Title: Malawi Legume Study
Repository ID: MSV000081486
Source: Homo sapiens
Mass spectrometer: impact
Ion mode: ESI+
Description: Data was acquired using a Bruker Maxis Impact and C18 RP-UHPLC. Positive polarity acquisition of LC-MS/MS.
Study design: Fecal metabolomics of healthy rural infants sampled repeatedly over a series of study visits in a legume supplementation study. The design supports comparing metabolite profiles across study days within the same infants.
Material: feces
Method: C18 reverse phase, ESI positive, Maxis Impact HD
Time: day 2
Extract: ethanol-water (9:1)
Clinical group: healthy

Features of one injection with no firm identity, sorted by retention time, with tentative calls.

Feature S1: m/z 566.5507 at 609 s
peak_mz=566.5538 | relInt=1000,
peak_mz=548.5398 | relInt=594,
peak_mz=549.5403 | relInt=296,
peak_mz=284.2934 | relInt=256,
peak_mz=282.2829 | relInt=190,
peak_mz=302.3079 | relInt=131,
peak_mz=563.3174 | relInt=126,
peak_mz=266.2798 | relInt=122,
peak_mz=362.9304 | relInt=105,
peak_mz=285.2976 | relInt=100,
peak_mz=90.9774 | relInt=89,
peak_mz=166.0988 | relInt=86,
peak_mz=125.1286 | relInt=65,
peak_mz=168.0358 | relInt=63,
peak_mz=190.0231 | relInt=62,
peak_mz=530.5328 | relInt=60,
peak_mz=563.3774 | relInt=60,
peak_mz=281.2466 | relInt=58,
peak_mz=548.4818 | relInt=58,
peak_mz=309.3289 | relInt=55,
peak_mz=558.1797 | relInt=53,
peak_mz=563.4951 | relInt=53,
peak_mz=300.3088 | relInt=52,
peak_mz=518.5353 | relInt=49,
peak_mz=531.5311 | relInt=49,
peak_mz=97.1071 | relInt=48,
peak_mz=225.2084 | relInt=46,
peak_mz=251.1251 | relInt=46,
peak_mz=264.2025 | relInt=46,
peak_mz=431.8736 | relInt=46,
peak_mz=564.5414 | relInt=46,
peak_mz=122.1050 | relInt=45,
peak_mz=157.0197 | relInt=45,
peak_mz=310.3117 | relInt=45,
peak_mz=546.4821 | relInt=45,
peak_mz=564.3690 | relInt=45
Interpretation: Likely formula C36H71NO3 ([M+H]+, ion C36H72NO3+).

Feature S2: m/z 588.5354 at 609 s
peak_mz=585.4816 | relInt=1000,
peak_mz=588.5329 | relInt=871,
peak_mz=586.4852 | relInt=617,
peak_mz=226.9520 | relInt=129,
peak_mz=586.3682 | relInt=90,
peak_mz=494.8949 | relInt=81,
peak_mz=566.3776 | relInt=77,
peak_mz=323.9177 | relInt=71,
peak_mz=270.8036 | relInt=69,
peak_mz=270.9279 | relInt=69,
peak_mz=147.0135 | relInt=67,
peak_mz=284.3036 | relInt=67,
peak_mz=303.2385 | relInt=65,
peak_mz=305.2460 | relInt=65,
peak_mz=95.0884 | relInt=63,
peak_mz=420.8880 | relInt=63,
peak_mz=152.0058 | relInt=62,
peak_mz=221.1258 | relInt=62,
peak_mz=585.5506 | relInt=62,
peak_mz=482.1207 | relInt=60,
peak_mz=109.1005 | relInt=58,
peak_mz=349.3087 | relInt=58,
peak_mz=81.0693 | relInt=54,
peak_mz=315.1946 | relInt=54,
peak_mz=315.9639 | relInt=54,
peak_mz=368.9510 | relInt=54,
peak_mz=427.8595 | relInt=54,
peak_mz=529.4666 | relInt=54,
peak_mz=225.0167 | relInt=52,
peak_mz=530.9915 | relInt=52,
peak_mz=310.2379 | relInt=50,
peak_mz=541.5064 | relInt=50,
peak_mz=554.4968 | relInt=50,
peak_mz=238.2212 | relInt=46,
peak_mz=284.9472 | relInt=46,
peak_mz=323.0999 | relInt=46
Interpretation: Best ion formula, uncertain: C36H71NNaO3+. This ion alone may not settle the call.

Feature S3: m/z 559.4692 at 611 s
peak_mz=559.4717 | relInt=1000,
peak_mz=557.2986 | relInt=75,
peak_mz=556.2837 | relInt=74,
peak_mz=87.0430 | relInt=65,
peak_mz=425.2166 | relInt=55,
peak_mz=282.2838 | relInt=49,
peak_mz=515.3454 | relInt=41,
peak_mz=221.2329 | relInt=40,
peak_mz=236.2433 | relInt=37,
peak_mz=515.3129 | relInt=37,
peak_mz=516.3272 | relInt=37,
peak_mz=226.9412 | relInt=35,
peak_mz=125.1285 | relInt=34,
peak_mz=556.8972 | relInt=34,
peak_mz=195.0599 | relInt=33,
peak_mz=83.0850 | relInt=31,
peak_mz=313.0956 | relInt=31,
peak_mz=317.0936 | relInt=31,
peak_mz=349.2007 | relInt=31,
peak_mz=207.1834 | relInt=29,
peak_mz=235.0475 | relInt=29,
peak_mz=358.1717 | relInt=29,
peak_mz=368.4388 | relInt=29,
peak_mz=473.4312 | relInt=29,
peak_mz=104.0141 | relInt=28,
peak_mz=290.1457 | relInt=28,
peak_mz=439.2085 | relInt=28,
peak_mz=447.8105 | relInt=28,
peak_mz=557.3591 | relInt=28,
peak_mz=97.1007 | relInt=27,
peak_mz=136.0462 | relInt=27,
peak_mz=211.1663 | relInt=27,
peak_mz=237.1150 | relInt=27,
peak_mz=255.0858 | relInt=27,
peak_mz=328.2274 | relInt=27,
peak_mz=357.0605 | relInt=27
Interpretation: Best ion formula, uncertain: C36H63O4+. A better scan would help confirm this.

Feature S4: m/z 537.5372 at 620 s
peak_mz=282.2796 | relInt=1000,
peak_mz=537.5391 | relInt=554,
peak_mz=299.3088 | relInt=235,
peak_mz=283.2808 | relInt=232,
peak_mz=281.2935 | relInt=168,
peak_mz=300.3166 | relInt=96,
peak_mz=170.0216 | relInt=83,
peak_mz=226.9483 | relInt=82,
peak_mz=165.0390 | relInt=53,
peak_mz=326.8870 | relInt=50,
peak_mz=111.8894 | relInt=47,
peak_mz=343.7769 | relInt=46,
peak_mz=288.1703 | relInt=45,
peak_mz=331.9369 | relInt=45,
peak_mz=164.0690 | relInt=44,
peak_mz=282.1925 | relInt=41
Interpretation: [M+H]+ of C34H68N2O2; a weak lead is N-[2-(hexadecanoylamino)ethyl]hexadecanamide, CCCCCCCCCCCCCCCC(=O)NCCNC(=O)CCCCCCCCCCCCCCC or something close to it. Class: Fatty Acyls. A better scan would help confirm this. (p = 0.59).
Possible structures for C34H68N2O2 [M+H]+ (probability): 0.59 N-[2-(hexadecanoylamino)ethyl]hexadecanamide, CCCCCCCCCCCCCCCC(=O)NCCNC(=O)CCCCCCCCCCCCCCC | 0.41 none of these
Peak assignments: m/z 282.2796 C18H36NO+ | m/z 537.5391 C34H69N2O2+ (precursor)

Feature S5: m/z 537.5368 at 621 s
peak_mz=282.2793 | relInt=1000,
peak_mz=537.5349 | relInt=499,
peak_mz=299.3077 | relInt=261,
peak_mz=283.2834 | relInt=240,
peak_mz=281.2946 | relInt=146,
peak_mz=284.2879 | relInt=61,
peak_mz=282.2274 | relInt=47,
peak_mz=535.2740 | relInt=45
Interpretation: [M+H]+ of C34H68N2O2; a weak lead is N-[2-(hexadecanoylamino)ethyl]hexadecanamide, CCCCCCCCCCCCCCCC(=O)NCCNC(=O)CCCCCCCCCCCCCCC or something close to it. Class: Fatty Acyls. (p = 0.68).
Possible structures for C34H68N2O2 [M+H]+ (probability): 0.68 N-[2-(hexadecanoylamino)ethyl]hexadecanamide, CCCCCCCCCCCCCCCC(=O)NCCNC(=O)CCCCCCCCCCCCCCC | 0.32 none of these
Peak assignments: m/z 281.2946 C18H37N2+ | m/z 282.2793 C18H36NO+ | m/z 299.3077 C18H39N2O+ | m/z 537.5349 C34H69N2O2+ (precursor)

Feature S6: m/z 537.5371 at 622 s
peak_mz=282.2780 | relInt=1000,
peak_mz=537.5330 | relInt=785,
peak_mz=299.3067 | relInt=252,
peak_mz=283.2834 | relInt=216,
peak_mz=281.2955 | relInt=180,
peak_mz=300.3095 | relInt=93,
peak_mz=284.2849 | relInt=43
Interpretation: [M+H]+ of C34H68N2O2; a weak lead is N-[2-(hexadecanoylamino)ethyl]hexadecanamide, CCCCCCCCCCCCCCCC(=O)NCCNC(=O)CCCCCCCCCCCCCCC or something close to it. A better scan would help confirm this. (p = 0.70).
Possible structures for C34H68N2O2 [M+H]+ (probability): 0.70 N-[2-(hexadecanoylamino)ethyl]hexadecanamide, CCCCCCCCCCCCCCCC(=O)NCCNC(=O)CCCCCCCCCCCCCCC | 0.30 none of these
Peak assignments: m/z 281.2955 C18H37N2+ | m/z 282.2780 C18H36NO+ | m/z 299.3067 C18H39N2O+ | m/z 537.5330 C34H69N2O2+ (precursor)

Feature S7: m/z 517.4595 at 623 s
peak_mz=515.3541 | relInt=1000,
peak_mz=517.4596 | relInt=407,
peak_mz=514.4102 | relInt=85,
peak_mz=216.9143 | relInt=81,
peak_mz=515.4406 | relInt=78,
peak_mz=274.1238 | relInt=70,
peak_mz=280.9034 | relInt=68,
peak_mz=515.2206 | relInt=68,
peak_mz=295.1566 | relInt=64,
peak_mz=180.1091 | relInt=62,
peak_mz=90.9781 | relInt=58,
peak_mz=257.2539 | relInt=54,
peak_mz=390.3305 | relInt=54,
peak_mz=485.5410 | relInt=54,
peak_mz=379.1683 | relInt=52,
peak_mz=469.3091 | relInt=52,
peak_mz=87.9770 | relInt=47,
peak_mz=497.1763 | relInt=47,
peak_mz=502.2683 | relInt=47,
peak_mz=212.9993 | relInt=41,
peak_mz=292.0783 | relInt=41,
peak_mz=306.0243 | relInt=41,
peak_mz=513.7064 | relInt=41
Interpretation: Best ion formula, uncertain: C32H62NaO3+. This ion alone may not settle the call.

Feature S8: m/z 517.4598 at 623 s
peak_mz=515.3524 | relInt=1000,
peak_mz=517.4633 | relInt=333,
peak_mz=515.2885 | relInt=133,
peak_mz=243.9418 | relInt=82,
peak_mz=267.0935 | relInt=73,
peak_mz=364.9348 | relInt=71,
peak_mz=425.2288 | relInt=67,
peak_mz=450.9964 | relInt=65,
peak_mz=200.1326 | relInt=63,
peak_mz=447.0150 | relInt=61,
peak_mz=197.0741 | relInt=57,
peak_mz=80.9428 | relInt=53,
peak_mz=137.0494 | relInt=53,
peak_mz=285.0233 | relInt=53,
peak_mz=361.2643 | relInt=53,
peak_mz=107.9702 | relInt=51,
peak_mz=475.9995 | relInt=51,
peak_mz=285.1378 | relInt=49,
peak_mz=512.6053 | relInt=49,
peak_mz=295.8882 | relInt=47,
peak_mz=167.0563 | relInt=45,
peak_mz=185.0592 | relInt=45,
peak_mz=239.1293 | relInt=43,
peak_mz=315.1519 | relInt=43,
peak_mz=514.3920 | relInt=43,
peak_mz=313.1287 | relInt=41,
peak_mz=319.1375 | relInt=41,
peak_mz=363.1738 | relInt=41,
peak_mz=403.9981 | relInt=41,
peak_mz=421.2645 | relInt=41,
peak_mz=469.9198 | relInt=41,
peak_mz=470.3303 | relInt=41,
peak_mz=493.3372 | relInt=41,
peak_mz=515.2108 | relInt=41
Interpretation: Best ion formula, uncertain: C32H62NaO3+. This ion alone may not settle the call. Much of the strong signal is not assigned to this ion.
